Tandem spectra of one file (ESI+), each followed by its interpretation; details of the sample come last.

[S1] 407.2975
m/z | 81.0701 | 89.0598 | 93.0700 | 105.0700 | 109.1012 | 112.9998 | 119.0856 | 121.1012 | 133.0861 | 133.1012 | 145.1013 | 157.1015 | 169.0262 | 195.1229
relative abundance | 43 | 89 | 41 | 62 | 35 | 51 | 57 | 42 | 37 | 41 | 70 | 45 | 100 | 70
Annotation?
Best ion formula, uncertain: C28H39O2+. This scan alone may not settle the call. RT = 5.7 min.
Peak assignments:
81.0701: C6H9+
93.0700: C7H9+
105.0700: C8H9+
109.1012: C8H13+
119.0856: C9H11+
121.1012: C9H13+
133.1012: C10H13+
145.1013: C11H13+
157.1015: C12H13+

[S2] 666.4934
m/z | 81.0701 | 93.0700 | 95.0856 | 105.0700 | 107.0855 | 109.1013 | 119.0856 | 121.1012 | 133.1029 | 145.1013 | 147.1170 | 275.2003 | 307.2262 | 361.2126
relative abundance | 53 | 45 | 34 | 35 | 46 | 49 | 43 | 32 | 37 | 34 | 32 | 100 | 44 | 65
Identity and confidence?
Best ion formula, uncertain: C38H68NO8+. This scan alone may not settle the call. RT = 5.7 min.
Peak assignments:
81.0701: C6H9+
93.0700: C7H9+
95.0856: C7H11+
105.0700: C8H9+
107.0855: C8H11+
109.1013: C8H13+
119.0856: C9H11+
121.1012: C9H13+
145.1013: C11H13+
147.1170: C11H15+
275.2003: C18H27O2+
307.2262: C19H31O3+

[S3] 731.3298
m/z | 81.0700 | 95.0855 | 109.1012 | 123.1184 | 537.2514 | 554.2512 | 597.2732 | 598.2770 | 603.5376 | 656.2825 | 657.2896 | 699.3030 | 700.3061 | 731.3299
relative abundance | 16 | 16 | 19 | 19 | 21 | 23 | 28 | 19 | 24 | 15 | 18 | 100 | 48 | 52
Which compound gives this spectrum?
Neutral losses: CH4O to 699.3030. Small ions: 109.1012 C8H13+, 95.0855 C7H11+, 81.0700 C6H9+. Tentative formulas, best first: C38H51O14+ (82% of fragment height). RT = 5.7 min

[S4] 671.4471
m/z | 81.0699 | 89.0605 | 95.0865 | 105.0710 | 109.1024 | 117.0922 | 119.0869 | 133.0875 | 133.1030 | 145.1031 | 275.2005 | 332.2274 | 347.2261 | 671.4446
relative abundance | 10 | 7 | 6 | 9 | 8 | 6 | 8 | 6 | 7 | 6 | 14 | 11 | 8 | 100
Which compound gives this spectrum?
Small ions: 95.0865 C7H11+, 89.0605 C4H9O2+, 81.0699 C6H9+. Possible markers: 89.0605 (polyethylene glycol unit). RT = 5.7 min

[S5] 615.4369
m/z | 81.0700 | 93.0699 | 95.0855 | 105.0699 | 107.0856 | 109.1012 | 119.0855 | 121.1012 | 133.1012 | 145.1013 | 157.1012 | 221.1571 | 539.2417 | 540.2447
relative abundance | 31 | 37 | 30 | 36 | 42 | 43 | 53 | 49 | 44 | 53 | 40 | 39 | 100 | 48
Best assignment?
Best ion formula, uncertain: C41H59O4+. This scan alone may not settle the call. RT = 5.7 min.
Peak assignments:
81.0700: C6H9+
93.0699: C7H9+
95.0855: C7H11+
105.0699: C8H9+
107.0856: C8H11+
109.1012: C8H13+
119.0855: C9H11+
121.1012: C9H13+
133.1012: C10H13+
145.1013: C11H13+
157.1012: C12H13+

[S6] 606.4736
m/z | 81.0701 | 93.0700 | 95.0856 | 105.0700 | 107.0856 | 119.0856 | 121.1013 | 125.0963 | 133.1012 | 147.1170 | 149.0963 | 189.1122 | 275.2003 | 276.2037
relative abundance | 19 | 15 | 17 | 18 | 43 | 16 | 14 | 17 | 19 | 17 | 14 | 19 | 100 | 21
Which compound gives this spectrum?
Tentative formulas, best first: C36H64NO6+ (95% of fragment height). The first would be C36H60O6 as [M+NH4]+. Assuming C36H64NO6+: fragment formulas: 275.2003 C18H27O2+, 189.1122 C9H17O4+, 149.0963 C10H13O+, 147.1170 C11H15+, 133.1012 C10H13+, 125.0963 C8H13O+, 121.1013 C9H13+, 119.0856 C9H11+, 107.0856 C8H11+, 105.0700 C8H9+, 95.0856 C7H11+, 93.0700 C7H9+, 81.0701 C6H9+. RT = 5.7 min

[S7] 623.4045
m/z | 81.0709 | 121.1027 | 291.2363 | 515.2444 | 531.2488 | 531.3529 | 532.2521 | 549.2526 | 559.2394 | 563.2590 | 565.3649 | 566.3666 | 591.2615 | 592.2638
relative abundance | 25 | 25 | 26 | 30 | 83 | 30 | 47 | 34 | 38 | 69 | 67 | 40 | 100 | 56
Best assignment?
Small ions: 81.0709 C6H9+. RT = 5.7 min

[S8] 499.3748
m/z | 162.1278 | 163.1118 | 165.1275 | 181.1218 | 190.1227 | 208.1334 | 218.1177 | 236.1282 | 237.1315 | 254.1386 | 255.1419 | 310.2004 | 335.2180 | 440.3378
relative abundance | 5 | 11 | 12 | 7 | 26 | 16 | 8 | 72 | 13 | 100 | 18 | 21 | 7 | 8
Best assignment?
Best ion formula, uncertain: C27H51N2O6+. RT = 5.7 min.
Peak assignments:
162.1278: C11H16N+
163.1118: C11H15O+
165.1275: C11H17O+
181.1218: C11H17O2+
190.1227: C12H16NO+
208.1334: C12H18NO2+
218.1177: C13H16NO2+
236.1282: C13H18NO3+
254.1386: C13H20NO4+
310.2004: C17H28NO4+ loss of C10H23NO2
335.2180: C15H31N2O6+ loss of C12H20
440.3378: C25H46NO5+ loss of C2H5NO

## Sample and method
Source: Zea mays with Bacillus subtilis
Instrument: Q-Exactive
Preparation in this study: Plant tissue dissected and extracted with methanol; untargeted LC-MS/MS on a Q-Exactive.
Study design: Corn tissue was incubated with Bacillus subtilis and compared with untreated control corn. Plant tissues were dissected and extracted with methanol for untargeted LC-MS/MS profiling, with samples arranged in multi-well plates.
Extract: methanol
Treatment: Bacillus subtilis inoculation
Material: corn plant tissue
Dataset: Corn-Bacillus Interaction V
Tags: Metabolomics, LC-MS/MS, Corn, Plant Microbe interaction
